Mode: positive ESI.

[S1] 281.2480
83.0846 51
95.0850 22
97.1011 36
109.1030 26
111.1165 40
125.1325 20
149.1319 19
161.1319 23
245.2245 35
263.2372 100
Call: Probably FA 18:2, C18H32O2, as [M+H]+. RT = 7.2 min.
Assigned peaks: m/z 263.2372 C18H31O+; m/z 149.1319 C11H17+; m/z 125.1325 C9H17+; m/z 111.1165 C8H15+; m/z 97.1011 C7H13+; m/z 95.0850 C7H11+; m/z 83.0846 C6H11+

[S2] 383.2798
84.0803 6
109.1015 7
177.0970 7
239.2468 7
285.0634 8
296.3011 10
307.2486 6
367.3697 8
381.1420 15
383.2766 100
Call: Low-mass fragments fit 109.1015 C8H13+, 84.0803 C5H10N+. RT = 7.2 min

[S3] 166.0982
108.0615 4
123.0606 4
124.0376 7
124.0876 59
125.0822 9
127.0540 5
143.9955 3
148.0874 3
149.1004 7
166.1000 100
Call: Formula candidates: C8H12N3O+ (score 0.19, explains 32%). Mass differences fit C2H2O to 124.0876. RT = 7.3 min

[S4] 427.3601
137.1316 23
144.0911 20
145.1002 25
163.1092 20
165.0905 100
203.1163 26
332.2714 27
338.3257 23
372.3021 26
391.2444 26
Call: Best ion formula, uncertain: C29H47O2+. This scan alone may not settle the call. RT = 7.3 min

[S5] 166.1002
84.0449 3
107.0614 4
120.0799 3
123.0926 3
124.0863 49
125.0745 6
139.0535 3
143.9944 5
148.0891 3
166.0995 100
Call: Low-mass fragments fit 123.0926 C7H11N2+. RT = 7.4 min

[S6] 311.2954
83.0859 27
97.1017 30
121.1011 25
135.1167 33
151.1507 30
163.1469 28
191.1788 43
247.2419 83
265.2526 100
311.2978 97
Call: Formula candidates: C20H39O2+ (score 0.28, explains 54%). Mass differences fit C2H6O to 265.2526. Low-mass fragments fit 97.1017 C7H13+, 83.0859 C6H11+. RT = 7.5 min

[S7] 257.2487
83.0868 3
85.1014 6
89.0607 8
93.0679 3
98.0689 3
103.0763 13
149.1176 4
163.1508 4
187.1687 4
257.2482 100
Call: Ion formula C16H33O2+; adduct and structure open. RT = 7.5 min

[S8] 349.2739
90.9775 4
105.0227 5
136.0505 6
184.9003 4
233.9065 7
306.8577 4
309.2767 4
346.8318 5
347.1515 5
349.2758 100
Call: Best ion formula, uncertain: C22H37O3+. This scan alone may not settle the call. RT = 7.6 min

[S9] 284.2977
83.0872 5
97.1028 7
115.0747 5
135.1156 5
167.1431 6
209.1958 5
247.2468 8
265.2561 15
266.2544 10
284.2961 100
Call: Not annotated. RT = 7.6 min

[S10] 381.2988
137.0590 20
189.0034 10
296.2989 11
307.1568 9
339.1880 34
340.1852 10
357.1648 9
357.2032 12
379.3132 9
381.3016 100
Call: Best ion formula, uncertain: C23H41O4+. This scan alone may not settle the call. RT = 7.6 min

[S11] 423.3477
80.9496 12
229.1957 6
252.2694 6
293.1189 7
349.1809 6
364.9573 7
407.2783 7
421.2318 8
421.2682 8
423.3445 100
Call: Best ion formula, uncertain: C24H48NaO4+. Another ion of the same compound would help confirm this. RT = 7.7 min

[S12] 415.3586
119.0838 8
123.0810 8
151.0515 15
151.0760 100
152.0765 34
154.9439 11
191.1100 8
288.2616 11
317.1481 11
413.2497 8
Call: Best ion formula, uncertain: C28H47O2+. This scan alone may not settle the call. RT = 7.7 min.
Assigned peaks: m/z 151.0760 C9H11O2+; m/z 123.0810 C8H11O+
Ranked candidates for C28H46O2 [M+H]+: CC(C)=CCCC(C)CCCC(C)CCCC1(C)CCc2cc(O)c(C)c(C)c2O1 (0.10); CC(=CCCC(C)CCCC1(C)CCc2cc(O)c(C)c(C)c2O1)CCCC(C)C (0.06); dehydro-gamma-tocopherol, Cc1c(O)cc2c(c1C)OC(C)(CCCC(C)CCCC(C)CCCC(C)C)C=C2 (0.06); CC(=CCCC1(C)CCc2cc(O)c(C)c(C)c2O1)CCCC(C)CCCC(C)C (0.05); CC(=CCCC(C)CCCC1(C)CCc2c(C)c(O)cc(C)c2O1)CCCC(C)C (0.05); something else (0.68)

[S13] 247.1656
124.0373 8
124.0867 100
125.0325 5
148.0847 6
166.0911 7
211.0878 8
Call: Ion formula C12H19N6+; adduct and structure open. This scan alone may not settle the call. RT = 7.8 min.
Assigned peaks: m/z 124.0867 C6H10N3+

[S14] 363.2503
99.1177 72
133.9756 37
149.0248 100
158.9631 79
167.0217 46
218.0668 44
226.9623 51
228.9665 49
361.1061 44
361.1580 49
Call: Best ion formula, uncertain: C22H35O4+. This scan alone may not settle the call. Some main peaks are unassigned, so the spectrum may be mixed. RT = 7.8 min

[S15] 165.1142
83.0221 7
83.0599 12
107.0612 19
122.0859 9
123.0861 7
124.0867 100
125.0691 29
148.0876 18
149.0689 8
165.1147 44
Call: Best ion formula, uncertain: C8H13N4+. This scan alone may not settle the call. RT = 7.8 min.
Assigned peaks: m/z 165.1147 precursor; m/z 148.0876 C8H10N3+; m/z 124.0867 C6H10N3+; m/z 107.0612 C6H7N2+; m/z 83.0599 C4H7N2+

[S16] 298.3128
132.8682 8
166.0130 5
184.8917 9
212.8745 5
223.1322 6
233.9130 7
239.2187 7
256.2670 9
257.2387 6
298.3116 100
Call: Ion formula C19H40NO+; adduct and structure open. This scan alone may not settle the call. RT = 7.8 min

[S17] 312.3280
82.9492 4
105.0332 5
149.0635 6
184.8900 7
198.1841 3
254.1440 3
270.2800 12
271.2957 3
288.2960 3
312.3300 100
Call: Mass differences fit C3H6 to 270.2800. RT = 7.9 min

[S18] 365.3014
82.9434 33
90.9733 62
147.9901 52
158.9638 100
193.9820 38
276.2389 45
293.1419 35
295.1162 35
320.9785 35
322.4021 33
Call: Best ion formula, uncertain: C21H42NaO3+. Another ion of the same compound would help confirm this. RT = 8.0 min

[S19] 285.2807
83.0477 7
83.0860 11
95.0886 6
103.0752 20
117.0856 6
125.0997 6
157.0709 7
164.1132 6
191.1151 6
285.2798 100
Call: Ion formula C18H37O2+; adduct and structure open. This scan alone may not settle the call. RT = 8.0 min

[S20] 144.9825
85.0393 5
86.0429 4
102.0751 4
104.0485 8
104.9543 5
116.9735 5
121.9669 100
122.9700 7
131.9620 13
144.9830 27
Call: Reads as inorganic or metal-containing ion. RT = 8.1 min

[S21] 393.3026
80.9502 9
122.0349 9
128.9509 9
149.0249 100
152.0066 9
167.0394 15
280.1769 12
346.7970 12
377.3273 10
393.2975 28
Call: Best ion formula, uncertain: C24H41O4+. This scan alone may not settle the call. Some main peaks are unassigned, so the spectrum may be mixed. RT = 8.2 min

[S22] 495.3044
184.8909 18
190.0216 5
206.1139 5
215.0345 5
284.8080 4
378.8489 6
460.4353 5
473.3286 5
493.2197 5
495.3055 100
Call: Best ion formula, uncertain: C29H44NaO5+. Another ion of the same compound would help confirm this. RT = 8.2 min

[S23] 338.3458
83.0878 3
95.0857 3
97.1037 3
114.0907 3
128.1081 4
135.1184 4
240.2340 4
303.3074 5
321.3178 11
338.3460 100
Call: Mass differences fit NH3 to 321.3178, H2O + NH3 to 303.3074. Low-mass fragments fit 128.1081 C7H14NO+, 95.0857 C7H11+. RT = 8.3 min

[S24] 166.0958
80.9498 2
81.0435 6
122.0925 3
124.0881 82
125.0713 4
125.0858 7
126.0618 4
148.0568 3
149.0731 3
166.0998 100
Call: Formula candidates: C6H13N3NaO+ (score 0.13, explains 50%). RT = 8.4 min

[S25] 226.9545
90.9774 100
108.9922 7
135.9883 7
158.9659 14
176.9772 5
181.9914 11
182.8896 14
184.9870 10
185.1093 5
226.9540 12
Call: Reads as inorganic or metal-containing ion. RT = 8.4 min

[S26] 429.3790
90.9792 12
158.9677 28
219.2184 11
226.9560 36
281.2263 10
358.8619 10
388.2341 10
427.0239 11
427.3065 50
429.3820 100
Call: Unassigned. RT = 8.4 min

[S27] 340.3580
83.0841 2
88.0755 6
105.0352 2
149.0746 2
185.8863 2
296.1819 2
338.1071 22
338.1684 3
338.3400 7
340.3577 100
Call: Best ion formula, uncertain: C22H46NO+. This scan alone may not settle the call. RT = 8.5 min

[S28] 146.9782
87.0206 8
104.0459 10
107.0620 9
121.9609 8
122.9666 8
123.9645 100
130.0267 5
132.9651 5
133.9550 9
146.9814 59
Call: Reads as inorganic or metal-containing ion. RT = 8.5 min

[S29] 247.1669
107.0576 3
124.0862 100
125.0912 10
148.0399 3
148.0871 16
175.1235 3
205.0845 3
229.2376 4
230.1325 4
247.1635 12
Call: Best ion formula, uncertain: C12H19N6+. This scan alone may not settle the call. RT = 8.5 min.
Assigned peaks: m/z 148.0871 C8H10N3+; m/z 124.0862 C6H10N3+

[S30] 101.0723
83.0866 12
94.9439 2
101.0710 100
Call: Best ion formula, uncertain: C4H9N2O+. RT = 8.6 min

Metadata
Species: Homo sapiens
MS platform: impact
Material: feces
Clinical group: healthy
Method: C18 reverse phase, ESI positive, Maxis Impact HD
Time: day 24
Extract: ethanol-water (9:1)
Title: Malawi Legume Study
Repository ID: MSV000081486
